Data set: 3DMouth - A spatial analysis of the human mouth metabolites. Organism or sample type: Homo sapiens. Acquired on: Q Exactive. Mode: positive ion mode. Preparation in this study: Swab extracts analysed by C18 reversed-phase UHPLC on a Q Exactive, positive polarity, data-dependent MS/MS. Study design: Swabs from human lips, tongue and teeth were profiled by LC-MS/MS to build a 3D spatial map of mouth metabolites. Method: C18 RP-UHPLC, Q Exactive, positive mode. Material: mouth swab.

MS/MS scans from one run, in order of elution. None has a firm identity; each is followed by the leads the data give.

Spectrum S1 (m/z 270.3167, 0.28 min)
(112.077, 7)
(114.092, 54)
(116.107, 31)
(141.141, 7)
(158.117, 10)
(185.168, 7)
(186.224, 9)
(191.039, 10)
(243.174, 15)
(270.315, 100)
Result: Tentative composition C18H40N+. This scan alone may not settle the call. Some main peaks are unassigned, so the spectrum may be mixed.

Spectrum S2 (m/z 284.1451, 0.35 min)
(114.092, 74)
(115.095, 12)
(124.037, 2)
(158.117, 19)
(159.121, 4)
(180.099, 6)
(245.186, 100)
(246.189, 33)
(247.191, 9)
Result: Tentative composition C12H23NNaO5+. Another ion of the same compound would help confirm this.

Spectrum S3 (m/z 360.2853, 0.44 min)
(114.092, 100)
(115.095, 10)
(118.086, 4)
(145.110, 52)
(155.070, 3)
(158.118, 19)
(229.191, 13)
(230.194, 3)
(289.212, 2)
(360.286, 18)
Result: Tentative composition C18H38N3O4+.
Peaks: 360.286 = C18H38N3O4+ precursor; 229.191 = C12H25N2O2+; 158.118 = C8H16NO2+; 118.086 = C5H12NO2+; 114.092 = C6H12NO+

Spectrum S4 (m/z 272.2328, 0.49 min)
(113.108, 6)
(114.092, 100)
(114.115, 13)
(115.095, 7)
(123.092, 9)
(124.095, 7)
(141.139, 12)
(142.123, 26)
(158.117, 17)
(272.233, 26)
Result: Small ions: 141.139 C8H17N2+, 113.108 C6H13N2+. Candidate ion formulas, none certain: C14H30N3O2+ (score 0.49, explains 80%).

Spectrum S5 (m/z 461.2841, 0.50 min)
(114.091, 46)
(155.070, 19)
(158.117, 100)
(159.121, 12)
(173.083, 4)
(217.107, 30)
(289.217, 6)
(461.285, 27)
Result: Candidate ion formulas, none certain: C26H41N2O3S+ (score 0.14, explains 95%).

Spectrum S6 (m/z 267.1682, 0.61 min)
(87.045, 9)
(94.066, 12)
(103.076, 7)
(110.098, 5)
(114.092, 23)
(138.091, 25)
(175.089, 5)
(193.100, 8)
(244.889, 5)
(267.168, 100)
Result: Tentative composition C12H24N2NaO3+.
Peaks: 267.168 = C12H24N2NaO3+ precursor; 138.091 = C8H12NO+; 114.092 = C6H12NO+; 110.098 = C7H12N+; 103.076 = C5H11O2+; 94.066 = C6H8N+; 87.045 = C4H7O2+

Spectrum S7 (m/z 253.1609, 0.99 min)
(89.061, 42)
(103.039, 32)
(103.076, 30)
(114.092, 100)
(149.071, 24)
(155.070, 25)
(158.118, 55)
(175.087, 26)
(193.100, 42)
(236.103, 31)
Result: Small ions: 89.061 C4H9O2+.

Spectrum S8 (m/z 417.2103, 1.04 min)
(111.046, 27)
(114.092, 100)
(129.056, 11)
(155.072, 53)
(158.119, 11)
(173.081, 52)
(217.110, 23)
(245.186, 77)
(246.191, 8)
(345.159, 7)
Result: Tentative composition C20H33O9+. This scan alone may not settle the call. Some main peaks are unassigned, so the spectrum may be mixed.

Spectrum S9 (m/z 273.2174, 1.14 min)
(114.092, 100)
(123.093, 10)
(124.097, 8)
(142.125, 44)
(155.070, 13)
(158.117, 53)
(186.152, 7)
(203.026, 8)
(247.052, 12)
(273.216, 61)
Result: Candidate ion formulas, none certain: C14H29N2O3+ (score 0.52, explains 60%). Top candidate: [M+H]+ of C14H28N2O3. If C14H29N2O3+: fragments: 186.152 C10H20NO2+, 158.117 C8H16NO2+, 142.125 C8H16NO+, 123.093 C7H11N2+, 114.092 C6H12NO+.

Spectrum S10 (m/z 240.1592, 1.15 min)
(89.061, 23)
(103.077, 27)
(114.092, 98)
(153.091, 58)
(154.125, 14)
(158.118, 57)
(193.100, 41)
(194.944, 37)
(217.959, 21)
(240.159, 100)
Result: Candidate ion formulas, none certain: C13H22NO3+ (score 0.57, explains 62%). If C13H22NO3+: assigned ions: 158.118 C8H16NO2+, 154.125 C9H16NO+, 153.091 C9H13O2+, 114.092 C6H12NO+, 103.077 C5H11O2+.

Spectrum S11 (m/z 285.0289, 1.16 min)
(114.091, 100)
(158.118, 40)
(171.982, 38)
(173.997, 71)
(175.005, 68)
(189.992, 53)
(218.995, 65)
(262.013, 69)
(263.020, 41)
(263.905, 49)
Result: Probably not a sample metabolite as such: iron adduct ion, FeC10H15NO5+.

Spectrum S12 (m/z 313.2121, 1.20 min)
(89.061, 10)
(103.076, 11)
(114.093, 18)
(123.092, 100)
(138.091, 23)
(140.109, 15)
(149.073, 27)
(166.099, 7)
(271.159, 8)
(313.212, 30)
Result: Small ions: 89.061 C4H9O2+. Candidate ion formulas, none certain: C16H29N2O4+ (score 0.41, explains 85%).

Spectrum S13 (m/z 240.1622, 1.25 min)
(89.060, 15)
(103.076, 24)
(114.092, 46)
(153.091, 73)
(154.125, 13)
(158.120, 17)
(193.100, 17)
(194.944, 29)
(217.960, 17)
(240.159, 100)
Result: Small ions: 158.120 C8H16NO2+, 154.125 C9H16NO+, 89.060 C4H9O2+.

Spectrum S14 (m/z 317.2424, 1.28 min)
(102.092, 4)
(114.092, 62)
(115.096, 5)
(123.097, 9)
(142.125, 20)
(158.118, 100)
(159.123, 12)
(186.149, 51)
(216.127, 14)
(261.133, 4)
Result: Candidate ion formulas, none certain: C16H33N2O4+ (score 0.52, explains 62%). Top candidate: [M+H]+ of C16H32N2O4. If C16H33N2O4+: fragments: 186.149 C10H20NO2+, 158.118 C8H16NO2+, 142.125 C8H16NO+, 114.092 C6H12NO+, 102.092 C5H12NO+.

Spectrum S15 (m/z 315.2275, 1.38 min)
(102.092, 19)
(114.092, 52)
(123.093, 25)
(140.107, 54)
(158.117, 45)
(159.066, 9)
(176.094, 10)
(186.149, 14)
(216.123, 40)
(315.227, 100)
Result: The ion at 158.117 would be the monomer if this is a proton-bound dimer. Candidate ion formulas, none certain: C16H31N2O4+ (score 0.52, explains 91%). Top candidate: [M+H]+ of C16H30N2O4. If C16H31N2O4+: main product ions: 216.123 C10H18NO4+, 186.149 C10H20NO2+, 176.094 C7H14NO4+, 159.066 C7H11O4+, 158.117 C8H16NO2+, 140.107 C8H14NO+, 123.093 C7H11N2+, 114.092 C6H12NO+, 102.092 C5H12NO+.
